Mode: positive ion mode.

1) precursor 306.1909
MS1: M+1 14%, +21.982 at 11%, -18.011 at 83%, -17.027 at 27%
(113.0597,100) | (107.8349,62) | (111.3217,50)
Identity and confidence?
Ion formula C14H28NO6+; adduct and structure open. A better scan would help confirm this. Some main peaks are unassigned, so the spectrum may be mixed. Eluted at 3.1 min. Collision energy 30.

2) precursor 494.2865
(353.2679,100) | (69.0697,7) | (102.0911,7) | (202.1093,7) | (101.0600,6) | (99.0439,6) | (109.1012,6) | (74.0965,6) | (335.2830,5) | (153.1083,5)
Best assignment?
Formula candidates: C25H40N3O7+ (86% of fragment height). Losses from the precursor: C2H8NO4P to 353.2679. Small ions: 109.1012 C8H13+, 102.0911 C5H12NO+, 101.0600 C5H9O2+, 99.0439 C5H7O2+, 74.0965 C4H12N+, 69.0697 C5H9+. The spectrum may be mixed. Eluted at 3.1 min. Collision energy 30.

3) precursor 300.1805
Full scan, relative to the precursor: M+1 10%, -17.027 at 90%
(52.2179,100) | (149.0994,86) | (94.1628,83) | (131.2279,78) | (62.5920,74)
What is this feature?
Tentative composition C15H26NO5+. Another ion of the same compound would help confirm this. Some main peaks are unassigned, so the spectrum may be mixed. Eluted at 3.1 min. Collision energy 30.

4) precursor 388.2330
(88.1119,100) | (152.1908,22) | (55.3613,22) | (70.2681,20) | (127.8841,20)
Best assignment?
Tentative composition C19H34NO7+. Another ion of the same compound would help confirm this. (p = 0.80) The spectrum may be mixed. Eluted at 3.1 min. Collision energy 30.
Fragment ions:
  88.1119 = C5H14N+

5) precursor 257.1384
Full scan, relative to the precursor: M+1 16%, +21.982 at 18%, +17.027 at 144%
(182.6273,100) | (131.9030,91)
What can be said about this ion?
Tentative composition C13H21O5+. Another ion of the same compound would help confirm this. Some main peaks are unassigned, so the spectrum may be mixed. Eluted at 3.1 min. Collision energy 30.

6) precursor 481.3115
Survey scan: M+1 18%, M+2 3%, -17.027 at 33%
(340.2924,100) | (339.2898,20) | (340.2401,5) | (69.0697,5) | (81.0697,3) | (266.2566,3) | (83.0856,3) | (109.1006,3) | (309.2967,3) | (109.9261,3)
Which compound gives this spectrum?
Ion formula C23H47NO7P+; adduct and structure open. What was isolated is the M+1 isotope of that ion. Eluted at 3.1 min. Collision energy 30.

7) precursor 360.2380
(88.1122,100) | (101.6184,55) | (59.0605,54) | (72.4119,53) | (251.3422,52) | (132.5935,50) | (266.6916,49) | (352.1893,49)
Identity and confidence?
Ion formula C18H34NO6+; adduct and structure open. A better scan would help confirm this. Some main peaks are unassigned, so the spectrum may be mixed. The spectrum may be mixed. Eluted at 3.1 min. Collision energy 30.

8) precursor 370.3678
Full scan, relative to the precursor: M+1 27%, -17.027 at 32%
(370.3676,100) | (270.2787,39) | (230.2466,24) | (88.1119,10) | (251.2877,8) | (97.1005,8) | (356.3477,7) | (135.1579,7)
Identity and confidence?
Tentative composition C23H48NO2+. (p = 0.83). Eluted at 3.1 min. Collision energy 30.
Fragment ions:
  370.3676 = precursor
  270.2787 = C17H36NO+
  230.2466 = C14H32NO+
  97.1005 = C7H13+
  88.1119 = C5H14N+
Candidates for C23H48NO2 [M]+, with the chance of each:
  CC1(C)CC(O)CC(C)(C)[N+]1(C)CCCCCCCCCCCCCO (13%)
  other (87%)

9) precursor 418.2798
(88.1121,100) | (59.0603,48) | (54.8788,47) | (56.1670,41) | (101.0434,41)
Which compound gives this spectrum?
Tentative composition C21H40NO7+. A better scan would help confirm this. The spectrum may be mixed. Eluted at 3.1 min. Collision energy 30.

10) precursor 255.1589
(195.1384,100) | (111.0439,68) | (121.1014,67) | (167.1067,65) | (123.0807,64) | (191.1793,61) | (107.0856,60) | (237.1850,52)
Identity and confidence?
Tentative composition C14H23O4+. (p = 0.82) The spectrum may be mixed. Eluted at 3.1 min. Collision energy 30.
Fragment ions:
  195.1384 = C12H19O2+
  167.1067 = C10H15O2+
  123.0807 = C8H11O+
  121.1014 = C9H13+
  111.0439 = C6H7O2+
  107.0856 = C8H11+
Candidates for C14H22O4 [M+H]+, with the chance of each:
  CCOC(=O)C(C)(C#CC(C)C)CCC(=O)OC (10%)
  CCOC1CC2C(=O)CC(C)(C)CC12OC(C)=O (8%)
  CCOC(=O)C1CCC(OC(C)=O)C(CC)=C1C (4%)
  ethyl 7-acetyloxy-1,4-dimethylcyclohept-3-ene-1-carboxylate, CCOC(=O)C1(C)CC=C(C)CCC1OC(C)=O (4%)
  other (74%)

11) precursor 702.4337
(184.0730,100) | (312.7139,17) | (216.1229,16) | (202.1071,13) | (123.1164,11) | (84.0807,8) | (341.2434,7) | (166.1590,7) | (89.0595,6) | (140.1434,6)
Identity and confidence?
Tentative composition C36H65NO10P+. (p = 0.55) The spectrum may be mixed. Eluted at 3.1 min. Collision energy 30.
Fragment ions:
  216.1229 = C10H18NO4+
  202.1071 = C9H16NO4+
  184.0730 = C5H15NO4P+
  166.1590 = C11H20N+
  140.1434 = C9H18N+
  123.1164 = C9H15+
  84.0807 = C5H10N+

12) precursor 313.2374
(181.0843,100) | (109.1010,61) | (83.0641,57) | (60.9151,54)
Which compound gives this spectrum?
Tentative composition C18H33O4+. Another ion of the same compound would help confirm this. Some main peaks are unassigned, so the spectrum may be mixed. The spectrum may be mixed. Eluted at 3.1 min. Collision energy 30.

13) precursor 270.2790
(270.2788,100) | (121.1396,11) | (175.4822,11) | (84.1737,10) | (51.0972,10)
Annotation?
Ion formula C17H36NO+; adduct and structure open. A better scan would help confirm this. Eluted at 3.1 min. Collision energy 30.

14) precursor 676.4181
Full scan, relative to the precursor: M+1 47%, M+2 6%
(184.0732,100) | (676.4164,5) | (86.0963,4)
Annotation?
Likely the lipid PC 26:3;O2 (C34H62NO10P, [M+H]+). (p = 0.87). Eluted at 3.1 min. Collision energy 30.
Fragment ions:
  676.4164 = precursor
  184.0732 = C5H15NO4P+

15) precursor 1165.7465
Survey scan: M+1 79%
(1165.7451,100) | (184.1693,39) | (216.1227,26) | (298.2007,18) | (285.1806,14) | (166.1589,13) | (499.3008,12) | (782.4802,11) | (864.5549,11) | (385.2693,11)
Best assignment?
Small ions: 166.1589 C11H20N+. Eluted at 3.1 min. Collision energy 30.

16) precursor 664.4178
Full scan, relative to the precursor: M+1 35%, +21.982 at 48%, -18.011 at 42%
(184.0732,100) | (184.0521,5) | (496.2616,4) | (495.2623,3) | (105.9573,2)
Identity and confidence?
Tentative composition C33H63NO10P+. Another ion of the same compound would help confirm this. (p = 0.59). Eluted at 3.1 min. Collision energy 30.
Fragment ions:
  184.0732 = C5H15NO4P+

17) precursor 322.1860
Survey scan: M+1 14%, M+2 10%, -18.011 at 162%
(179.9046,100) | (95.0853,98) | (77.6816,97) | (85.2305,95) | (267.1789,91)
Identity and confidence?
Tentative composition C14H28NO7+. A better scan would help confirm this. Some main peaks are unassigned, so the spectrum may be mixed. Eluted at 3.1 min. Collision energy 30.

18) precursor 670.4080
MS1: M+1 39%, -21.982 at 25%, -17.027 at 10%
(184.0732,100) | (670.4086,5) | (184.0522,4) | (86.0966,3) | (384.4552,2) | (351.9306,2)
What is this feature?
Tentative composition C35H61NO9P+. Likely class: Glycerophospholipids. (p = 0.84). Eluted at 3.1 min. Collision energy 30.
Fragment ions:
  670.4086 = precursor
  184.0732 = C5H15NO4P+

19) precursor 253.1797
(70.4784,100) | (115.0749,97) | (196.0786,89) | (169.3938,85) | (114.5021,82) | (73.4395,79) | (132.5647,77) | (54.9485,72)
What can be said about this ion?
Tentative composition C15H25O3+. Some main peaks are unassigned, so the spectrum may be mixed. The spectrum may be mixed. Eluted at 3.1 min. Collision energy 30.

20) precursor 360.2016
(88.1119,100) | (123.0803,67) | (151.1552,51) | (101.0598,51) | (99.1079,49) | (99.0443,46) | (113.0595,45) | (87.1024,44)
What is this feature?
Tentative composition C17H30NO7+. Another ion of the same compound would help confirm this. (p = 0.86) The spectrum may be mixed. Eluted at 3.1 min. Collision energy 30.
Fragment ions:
  123.0803 = C8H11O+
  113.0595 = C6H9O2+
  101.0598 = C5H9O2+
  99.0443 = C5H7O2+
  88.1119 = C5H14N+

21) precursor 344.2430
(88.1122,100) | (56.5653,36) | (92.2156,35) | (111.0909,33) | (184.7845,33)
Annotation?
Tentative composition C18H34NO5+. Some main peaks are unassigned, so the spectrum may be mixed. The spectrum may be mixed. Eluted at 3.1 min. Collision energy 30.

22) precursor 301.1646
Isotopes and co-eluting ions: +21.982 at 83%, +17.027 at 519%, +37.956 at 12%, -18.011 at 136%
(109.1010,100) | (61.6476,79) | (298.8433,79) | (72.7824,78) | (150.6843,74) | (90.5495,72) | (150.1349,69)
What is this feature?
Ion formula C15H25O6+; adduct and structure open. Another ion of the same compound would help confirm this. Some main peaks are unassigned, so the spectrum may be mixed. Eluted at 3.1 min. Collision energy 30.

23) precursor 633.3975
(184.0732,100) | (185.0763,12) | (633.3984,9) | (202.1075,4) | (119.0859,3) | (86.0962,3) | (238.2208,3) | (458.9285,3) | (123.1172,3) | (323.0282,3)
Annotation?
Tentative composition C32H59NO9P+. Likely class: Glycerophospholipids. What was isolated is the M+1 isotope of that ion. (p = 0.89). Eluted at 3.2 min. Collision energy 30.

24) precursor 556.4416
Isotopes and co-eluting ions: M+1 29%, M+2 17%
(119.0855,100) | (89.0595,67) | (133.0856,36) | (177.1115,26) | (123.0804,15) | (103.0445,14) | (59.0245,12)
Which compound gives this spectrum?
Likely Octaethylene glycol monododecyl ether, CCCCCCCCCCCCOCCOCCOCCOCCOCCOCCOCCOCCO or a close isomer (C28H58O9, [M+NH4]+). (p = 0.76). Eluted at 3.2 min. Collision energy 30.
Fragment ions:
  177.1115 = C8H17O4+
  133.0856 = C6H13O3+
  123.0804 = C8H11O+
  119.0855 = C9H11+
  89.0595 = C4H9O2+
Candidates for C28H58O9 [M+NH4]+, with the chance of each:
  Octaethylene glycol monododecyl ether, CCCCCCCCCCCCOCCOCCOCCOCCOCCOCCOCCOCCO (76%)
  other (24%)

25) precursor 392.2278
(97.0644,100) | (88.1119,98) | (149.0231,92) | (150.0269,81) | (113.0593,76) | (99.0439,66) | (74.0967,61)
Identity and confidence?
Tentative composition C18H34NO8+. (p = 0.69) The spectrum may be mixed. Eluted at 3.2 min. Collision energy 30.
Fragment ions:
  149.0231 = C8H5O3+
  113.0593 = C6H9O2+
  99.0439 = C5H7O2+
  97.0644 = C6H9O+

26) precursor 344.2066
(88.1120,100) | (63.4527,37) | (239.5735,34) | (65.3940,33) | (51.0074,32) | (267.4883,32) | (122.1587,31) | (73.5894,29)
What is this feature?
Tentative composition C17H30NO6+. A better scan would help confirm this. Some main peaks are unassigned, so the spectrum may be mixed. The spectrum may be mixed. Eluted at 3.2 min. Collision energy 30.

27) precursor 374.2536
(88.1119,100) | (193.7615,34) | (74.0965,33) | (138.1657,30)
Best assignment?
Tentative composition C19H36NO6+. A better scan would help confirm this. (p = 0.88) The spectrum may be mixed. Eluted at 3.2 min. Collision energy 30.
Fragment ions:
  88.1119 = C5H14N+
  74.0965 = C4H12N+

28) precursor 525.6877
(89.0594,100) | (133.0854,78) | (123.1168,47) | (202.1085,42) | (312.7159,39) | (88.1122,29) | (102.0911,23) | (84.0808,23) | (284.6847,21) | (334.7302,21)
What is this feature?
Small ions: 133.0854 C6H13O3+, 123.1168 C9H15+, 102.0911 C5H12NO+, 89.0594 C4H9O2+, 88.1122 C5H14N+, 84.0808 C5H10N+. Commonly read as 133.0854 (polyethylene glycol unit), 89.0594 (polyethylene glycol unit), 84.0808 (lysine or pipecolate immonium), though other structures fit. The spectrum may be mixed. Eluted at 3.2 min. Collision energy 30.

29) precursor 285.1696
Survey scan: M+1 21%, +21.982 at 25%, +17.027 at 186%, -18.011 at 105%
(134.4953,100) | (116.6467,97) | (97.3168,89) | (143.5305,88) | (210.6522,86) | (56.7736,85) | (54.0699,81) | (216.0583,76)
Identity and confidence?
Tentative composition C15H25O5+. Another ion of the same compound would help confirm this. Some main peaks are unassigned, so the spectrum may be mixed. Eluted at 3.2 min. Collision energy 30.

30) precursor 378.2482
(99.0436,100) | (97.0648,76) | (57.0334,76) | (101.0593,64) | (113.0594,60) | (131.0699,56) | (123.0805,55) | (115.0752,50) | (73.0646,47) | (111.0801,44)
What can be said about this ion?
C18H36NO7+; most likely C18H32O7 as [M+NH4]+. No structure assigned. (p = 0.83) The spectrum may be mixed. Eluted at 3.2 min. Collision energy 30.
Fragment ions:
  131.0699 = C6H11O3+
  123.0805 = C8H11O+
  115.0752 = C6H11O2+
  113.0594 = C6H9O2+
  111.0801 = C7H11O+
  101.0593 = C5H9O2+
  99.0436 = C5H7O2+
  97.0648 = C6H9O+
  73.0646 = C4H9O+
  57.0334 = C3H5O+

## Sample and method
Organism or sample type: Caenorhabditis elegans
Mass spectrometer: Thermo Orbitrap ID-X Tribrid
Sample: time: day 1 adult; medium: NGM plates with OP50, 51 mM NaCl; method: positive mode lipidomics, C18; material: whole worms (day 1 adults); genotype: osm-8(dr170) mutant; sample source: C.Elegans tissue
Dataset: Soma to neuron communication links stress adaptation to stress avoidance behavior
